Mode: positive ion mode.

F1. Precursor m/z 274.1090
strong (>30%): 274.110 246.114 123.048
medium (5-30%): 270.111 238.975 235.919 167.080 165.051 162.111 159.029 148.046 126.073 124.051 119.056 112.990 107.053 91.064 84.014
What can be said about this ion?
Neutral losses: CO to 246.114. Eluted at 182 s.

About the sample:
Organism or sample type: Homo sapiens
Acquired on: impact
Study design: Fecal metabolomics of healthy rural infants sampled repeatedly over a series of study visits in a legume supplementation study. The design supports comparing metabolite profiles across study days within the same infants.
Clinical group: healthy
Time: day 6
Method: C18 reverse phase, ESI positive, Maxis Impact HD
Material: feces
Extract: ethanol-water (9:1)
Dataset: Malawi Legume Study
